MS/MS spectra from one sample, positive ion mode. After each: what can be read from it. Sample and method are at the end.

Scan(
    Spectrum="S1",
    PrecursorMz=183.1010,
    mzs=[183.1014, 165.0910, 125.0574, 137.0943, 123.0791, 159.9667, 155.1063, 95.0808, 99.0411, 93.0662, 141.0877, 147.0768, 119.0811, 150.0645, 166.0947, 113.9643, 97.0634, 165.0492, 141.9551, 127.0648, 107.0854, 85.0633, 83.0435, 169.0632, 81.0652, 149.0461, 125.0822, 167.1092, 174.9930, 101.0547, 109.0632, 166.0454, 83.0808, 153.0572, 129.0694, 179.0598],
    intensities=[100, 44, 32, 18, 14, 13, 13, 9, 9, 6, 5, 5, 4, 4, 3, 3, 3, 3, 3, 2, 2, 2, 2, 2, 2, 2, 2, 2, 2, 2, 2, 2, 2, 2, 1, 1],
    ion=["C10H15O3+ (precursor)", "C10H13O2+", "C7H9O2+", "C9H13O+", "C8H11O+", "", "C9H15O2+", "", "", "", "", "", "", "", "", "", "C6H9O+", "", "", "", "C8H11+", "C5H9O+", "", "", "", "", "", "", "", "", "", "", "", "", "", ""]
)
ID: Ion formula probably C10H15O3+. It comes off at 2.1 min.

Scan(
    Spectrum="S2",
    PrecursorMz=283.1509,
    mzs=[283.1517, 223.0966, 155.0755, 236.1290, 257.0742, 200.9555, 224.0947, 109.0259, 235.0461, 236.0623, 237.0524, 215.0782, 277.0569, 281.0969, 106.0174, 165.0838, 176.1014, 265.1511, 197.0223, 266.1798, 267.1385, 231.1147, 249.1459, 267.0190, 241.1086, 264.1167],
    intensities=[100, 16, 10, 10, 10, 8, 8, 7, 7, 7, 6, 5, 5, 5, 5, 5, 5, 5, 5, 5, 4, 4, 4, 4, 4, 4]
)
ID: Ion formula probably C15H23O5+. This scan alone may not settle the call. It comes off at 2.1 min.

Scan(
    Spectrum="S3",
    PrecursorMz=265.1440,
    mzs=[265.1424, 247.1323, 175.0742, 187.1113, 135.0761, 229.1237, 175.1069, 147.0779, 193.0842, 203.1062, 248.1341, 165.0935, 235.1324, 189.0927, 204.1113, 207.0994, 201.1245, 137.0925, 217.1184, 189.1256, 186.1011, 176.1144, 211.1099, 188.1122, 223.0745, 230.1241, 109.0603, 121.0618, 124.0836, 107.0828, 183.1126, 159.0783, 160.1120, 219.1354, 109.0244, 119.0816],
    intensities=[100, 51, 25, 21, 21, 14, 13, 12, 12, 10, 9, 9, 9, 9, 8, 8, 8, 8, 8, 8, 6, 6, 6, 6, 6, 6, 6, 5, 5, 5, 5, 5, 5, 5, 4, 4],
    ion=["C15H21O4+ (precursor)", "C15H19O3+", "C11H11O2+", "C13H15O+", "", "", "", "", "C11H13O3+", "C13H15O2+", "", "", "C14H19O3+", "", "", "C12H15O3+", "C14H17O+", "", "", "C13H17O+", "", "", "C15H15O+", "", "", "", "", "", "", "", "", "C11H11O+", "", "C14H19O2+", "", ""]
)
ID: Likely formula C15H20O4 ([M+H]+, ion C15H21O4+). It comes off at 2.2 min.

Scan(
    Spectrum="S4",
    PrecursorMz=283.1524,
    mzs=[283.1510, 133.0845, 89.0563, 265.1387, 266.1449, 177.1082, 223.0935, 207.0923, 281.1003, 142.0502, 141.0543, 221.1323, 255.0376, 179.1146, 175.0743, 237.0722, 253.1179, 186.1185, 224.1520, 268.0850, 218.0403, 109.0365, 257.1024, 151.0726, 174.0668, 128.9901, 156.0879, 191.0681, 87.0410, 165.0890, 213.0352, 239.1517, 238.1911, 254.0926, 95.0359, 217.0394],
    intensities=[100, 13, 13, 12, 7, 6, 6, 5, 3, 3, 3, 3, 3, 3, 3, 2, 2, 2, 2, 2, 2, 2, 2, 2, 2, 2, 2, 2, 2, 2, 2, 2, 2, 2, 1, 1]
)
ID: Ion formula probably C15H23O5+. This scan alone may not settle the call. It comes off at 2.2 min.

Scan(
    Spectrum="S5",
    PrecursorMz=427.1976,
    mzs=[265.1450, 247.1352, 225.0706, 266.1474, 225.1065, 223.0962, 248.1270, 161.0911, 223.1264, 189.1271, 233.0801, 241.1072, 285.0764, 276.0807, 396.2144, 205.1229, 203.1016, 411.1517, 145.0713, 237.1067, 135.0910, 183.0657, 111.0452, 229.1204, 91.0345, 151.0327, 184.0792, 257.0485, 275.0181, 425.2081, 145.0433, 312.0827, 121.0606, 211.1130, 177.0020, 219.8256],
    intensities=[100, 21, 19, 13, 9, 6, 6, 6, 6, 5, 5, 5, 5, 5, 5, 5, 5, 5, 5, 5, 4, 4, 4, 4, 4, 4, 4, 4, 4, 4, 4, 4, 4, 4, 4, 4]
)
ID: Composition C21H31O9+; not identified further. This scan alone may not settle the call. It comes off at 2.2 min.

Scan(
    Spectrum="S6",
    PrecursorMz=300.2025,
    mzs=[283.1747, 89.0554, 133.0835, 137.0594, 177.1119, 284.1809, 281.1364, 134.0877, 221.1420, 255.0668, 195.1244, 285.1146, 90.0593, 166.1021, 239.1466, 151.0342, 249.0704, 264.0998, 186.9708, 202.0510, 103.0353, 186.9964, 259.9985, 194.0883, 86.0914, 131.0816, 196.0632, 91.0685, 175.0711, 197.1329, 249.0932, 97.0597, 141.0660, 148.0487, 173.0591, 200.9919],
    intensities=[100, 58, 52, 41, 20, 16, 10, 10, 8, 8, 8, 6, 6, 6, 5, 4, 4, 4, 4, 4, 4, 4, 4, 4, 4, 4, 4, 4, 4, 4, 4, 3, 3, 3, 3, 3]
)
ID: Ion formula probably C12H30NO7+. This ion alone may not settle the call. It comes off at 2.2 min.

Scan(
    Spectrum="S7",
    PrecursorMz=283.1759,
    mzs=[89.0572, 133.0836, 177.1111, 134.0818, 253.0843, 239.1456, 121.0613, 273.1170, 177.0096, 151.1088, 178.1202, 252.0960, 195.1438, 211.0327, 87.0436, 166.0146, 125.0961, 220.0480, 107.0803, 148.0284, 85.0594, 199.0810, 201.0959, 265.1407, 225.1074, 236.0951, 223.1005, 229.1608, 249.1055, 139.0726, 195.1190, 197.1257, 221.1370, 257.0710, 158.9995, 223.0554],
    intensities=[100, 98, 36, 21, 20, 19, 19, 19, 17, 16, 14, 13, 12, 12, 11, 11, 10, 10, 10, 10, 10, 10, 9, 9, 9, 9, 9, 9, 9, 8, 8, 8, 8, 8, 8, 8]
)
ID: Ion formula probably C12H27O7+. It comes off at 2.2 min.

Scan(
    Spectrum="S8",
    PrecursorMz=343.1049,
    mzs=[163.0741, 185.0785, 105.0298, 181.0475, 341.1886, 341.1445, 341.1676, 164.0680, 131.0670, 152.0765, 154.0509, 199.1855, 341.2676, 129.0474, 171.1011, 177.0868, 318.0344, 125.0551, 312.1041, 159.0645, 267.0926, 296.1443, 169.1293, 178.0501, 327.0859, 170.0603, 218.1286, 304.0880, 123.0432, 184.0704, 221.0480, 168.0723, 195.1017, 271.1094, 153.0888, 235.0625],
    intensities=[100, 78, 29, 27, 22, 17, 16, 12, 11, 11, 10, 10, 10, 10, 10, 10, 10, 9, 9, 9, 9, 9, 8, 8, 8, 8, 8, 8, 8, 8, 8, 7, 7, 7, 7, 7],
    ion=["C10H11O2+", "C9H13O4+", "", "C9H9O4+", "", "", "", "", "", "", "", "", "", "", "C9H15O3+", "", "", "", "", "C7H11O4+", "", "", "", "", "", "", "", "", "C7H7O2+", "", "", "", "C11H15O3+", "", "C9H13O2+", ""]
)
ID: Likely formula C15H20O10 ([M+H-H2O]+, ion C15H19O9+). This scan alone may not settle the call. It comes off at 2.2 min.
Possible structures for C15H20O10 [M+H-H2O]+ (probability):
  COc1cc(C(=O)OCC2OC(O)C(O)C(O)C2O)cc(OC)c1O, p=38%
  Benzoic acid + 1O, 2MeO, O-Hex, COc1cc(C(=O)OC2OC(CO)C(O)C(O)C2O)cc(OC)c1O, p=7%
  COc1cc(C(=O)OC2C(O)OC(CO)C(O)C2O)cc(OC)c1O, p=3%
  COc1cc(C(=O)OCC(O)C(O)C(O)C(O)C=O)cc(OC)c1O (in silico), p=3%
  not listed, p=49%

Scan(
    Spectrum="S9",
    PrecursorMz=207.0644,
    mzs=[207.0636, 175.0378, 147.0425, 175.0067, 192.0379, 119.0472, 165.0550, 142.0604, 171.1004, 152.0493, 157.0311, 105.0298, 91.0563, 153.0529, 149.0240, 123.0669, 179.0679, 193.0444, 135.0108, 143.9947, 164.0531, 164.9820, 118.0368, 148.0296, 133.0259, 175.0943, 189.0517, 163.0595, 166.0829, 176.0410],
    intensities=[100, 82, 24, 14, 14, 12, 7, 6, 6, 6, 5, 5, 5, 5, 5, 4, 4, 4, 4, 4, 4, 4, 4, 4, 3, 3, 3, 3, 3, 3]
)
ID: Composition C9H12NaO4+; not identified further. This ion alone may not settle the call. It comes off at 2.2 min.

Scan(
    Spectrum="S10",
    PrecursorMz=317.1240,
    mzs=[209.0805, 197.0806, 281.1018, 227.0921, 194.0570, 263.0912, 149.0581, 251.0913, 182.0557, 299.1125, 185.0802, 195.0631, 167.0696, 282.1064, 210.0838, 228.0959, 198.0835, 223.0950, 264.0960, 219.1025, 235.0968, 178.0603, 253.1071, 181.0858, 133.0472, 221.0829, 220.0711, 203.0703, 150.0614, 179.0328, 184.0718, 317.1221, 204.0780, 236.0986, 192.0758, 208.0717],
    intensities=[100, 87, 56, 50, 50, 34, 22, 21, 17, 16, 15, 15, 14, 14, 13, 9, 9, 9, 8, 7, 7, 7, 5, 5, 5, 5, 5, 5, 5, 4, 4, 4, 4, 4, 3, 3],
    ion=["C11H13O4+", "C10H13O4+", "C14H17O6+", "C11H15O5+", "", "C14H15O5+", "C9H9O2+", "C13H15O5+", "", "C14H19O7+", "C9H13O4+", "", "C9H11O3+", "", "", "", "", "C12H15O4+", "", "C13H15O3+", "C13H15O4+", "", "C13H17O5+", "C10H13O3+", "C5H9O4+", "", "", "C12H11O3+", "", "", "", "C14H21O8+ (precursor)", "", "", "", ""]
)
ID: Likely formula C14H20O8 ([M+H]+, ion C14H21O8+). It comes off at 2.3 min.

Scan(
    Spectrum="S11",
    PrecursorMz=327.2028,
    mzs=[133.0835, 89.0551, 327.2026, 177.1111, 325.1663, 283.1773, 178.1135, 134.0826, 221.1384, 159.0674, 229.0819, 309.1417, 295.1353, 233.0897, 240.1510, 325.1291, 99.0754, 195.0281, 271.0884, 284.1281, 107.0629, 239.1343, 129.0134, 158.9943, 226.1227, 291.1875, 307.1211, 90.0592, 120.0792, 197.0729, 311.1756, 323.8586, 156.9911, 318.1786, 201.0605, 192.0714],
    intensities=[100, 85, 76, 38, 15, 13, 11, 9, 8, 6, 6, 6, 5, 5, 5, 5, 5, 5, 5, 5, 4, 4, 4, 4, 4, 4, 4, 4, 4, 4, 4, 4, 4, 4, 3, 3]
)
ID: Ion formula probably C14H31O8+. This scan alone may not settle the call. Much of the strong signal is not assigned to this ion. It comes off at 2.3 min.

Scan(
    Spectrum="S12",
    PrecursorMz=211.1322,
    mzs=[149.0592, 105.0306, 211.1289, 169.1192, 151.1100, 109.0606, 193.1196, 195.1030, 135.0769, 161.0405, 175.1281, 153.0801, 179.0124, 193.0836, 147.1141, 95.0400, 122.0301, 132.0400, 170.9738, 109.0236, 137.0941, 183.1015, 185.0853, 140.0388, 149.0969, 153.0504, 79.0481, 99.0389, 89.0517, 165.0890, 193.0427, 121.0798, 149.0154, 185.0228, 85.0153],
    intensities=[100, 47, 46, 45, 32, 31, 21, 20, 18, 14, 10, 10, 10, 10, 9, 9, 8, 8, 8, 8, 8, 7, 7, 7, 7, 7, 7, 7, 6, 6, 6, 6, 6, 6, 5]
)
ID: Ion formula probably C12H19O3+. It comes off at 2.3 min.

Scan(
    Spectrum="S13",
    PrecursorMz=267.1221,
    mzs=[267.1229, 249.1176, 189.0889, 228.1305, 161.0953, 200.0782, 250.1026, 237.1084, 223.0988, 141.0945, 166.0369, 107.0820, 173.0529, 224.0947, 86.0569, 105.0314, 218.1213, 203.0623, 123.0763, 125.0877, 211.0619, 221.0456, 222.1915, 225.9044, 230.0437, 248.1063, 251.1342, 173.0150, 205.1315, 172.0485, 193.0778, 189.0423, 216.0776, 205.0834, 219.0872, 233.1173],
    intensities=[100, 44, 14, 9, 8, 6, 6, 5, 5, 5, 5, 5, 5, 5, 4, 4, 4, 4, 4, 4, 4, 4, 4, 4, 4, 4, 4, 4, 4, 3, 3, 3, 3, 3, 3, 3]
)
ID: Ion formula probably C14H19O5+. This ion alone may not settle the call. It comes off at 2.3 min.

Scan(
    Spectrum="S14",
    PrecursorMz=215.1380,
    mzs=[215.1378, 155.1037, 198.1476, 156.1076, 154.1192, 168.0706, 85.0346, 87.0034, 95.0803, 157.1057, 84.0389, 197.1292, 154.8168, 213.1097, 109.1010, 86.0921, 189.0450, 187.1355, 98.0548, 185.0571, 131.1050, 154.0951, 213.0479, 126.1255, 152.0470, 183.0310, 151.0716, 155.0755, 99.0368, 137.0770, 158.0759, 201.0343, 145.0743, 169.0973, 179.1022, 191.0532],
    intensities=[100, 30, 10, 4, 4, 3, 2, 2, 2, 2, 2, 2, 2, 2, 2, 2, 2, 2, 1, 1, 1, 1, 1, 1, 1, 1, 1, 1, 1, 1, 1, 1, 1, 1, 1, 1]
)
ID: Ion formula probably C10H19N2O3+. This scan alone may not settle the call. It comes off at 2.3 min.

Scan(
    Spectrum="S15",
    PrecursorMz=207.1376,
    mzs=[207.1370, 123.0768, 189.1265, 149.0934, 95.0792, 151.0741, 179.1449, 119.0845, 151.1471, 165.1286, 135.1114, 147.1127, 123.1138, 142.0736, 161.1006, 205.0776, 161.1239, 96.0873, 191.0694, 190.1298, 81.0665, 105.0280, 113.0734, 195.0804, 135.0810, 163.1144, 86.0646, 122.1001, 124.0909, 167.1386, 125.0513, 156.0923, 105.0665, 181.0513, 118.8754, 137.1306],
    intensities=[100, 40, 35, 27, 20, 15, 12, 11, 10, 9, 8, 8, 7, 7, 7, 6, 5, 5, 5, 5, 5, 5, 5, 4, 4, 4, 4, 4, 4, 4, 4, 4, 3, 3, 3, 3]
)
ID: Composition C13H19O2+; not identified further. It comes off at 2.4 min.

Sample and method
Source: Homo sapiens
Mass spectrometer: maXis
Material: skin
Clinical group: healthy
Study: DrugMetabolism
